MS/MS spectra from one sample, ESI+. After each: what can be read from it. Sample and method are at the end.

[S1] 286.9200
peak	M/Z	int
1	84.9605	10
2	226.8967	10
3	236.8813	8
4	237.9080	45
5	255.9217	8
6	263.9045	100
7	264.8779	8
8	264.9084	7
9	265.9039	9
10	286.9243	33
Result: Reads as inorganic or metal-containing ion. Elutes at 493 s.

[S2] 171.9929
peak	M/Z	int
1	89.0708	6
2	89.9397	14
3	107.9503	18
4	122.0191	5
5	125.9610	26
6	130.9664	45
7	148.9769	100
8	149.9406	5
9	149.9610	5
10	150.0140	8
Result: Reads as inorganic or metal-containing ion. Elutes at 490 s.

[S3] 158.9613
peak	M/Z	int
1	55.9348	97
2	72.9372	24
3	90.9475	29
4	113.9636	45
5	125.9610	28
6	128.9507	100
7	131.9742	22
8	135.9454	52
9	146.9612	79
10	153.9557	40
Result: Reads as inorganic or metal-containing ion. Elutes at 489 s.

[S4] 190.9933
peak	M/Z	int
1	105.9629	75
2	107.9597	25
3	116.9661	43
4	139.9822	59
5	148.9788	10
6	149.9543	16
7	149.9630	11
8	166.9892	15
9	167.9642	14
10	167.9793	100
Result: Reads as inorganic or metal-containing ion. Elutes at 488 s.

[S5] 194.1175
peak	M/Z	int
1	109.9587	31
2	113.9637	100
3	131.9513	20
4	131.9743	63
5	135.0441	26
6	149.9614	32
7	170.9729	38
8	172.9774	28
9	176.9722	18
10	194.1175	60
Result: Reads as inorganic or metal-containing ion. Elutes at 484 s.

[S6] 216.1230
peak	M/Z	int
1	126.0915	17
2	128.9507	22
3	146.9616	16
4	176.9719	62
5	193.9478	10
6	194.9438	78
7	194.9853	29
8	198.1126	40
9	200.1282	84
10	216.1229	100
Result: Ion formula probably C10H18NO4+. The call may need more than this one scan. Elutes at 485 s.

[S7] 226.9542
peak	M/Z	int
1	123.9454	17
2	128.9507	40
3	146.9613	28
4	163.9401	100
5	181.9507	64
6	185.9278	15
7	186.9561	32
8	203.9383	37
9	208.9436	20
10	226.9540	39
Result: Reads as inorganic or metal-containing ion. Elutes at 482 s.

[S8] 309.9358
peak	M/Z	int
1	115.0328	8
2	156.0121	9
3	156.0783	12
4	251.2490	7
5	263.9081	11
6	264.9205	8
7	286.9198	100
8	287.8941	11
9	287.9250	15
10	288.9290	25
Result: Reads as inorganic or metal-containing ion. Elutes at 484 s.

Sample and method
Species: Homo sapiens
MS platform: Q Exactive
Preparation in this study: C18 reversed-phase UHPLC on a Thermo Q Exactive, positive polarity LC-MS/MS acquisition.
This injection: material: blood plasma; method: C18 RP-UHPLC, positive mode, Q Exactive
Dataset: ONR HumanStudy
Keywords: Sleep
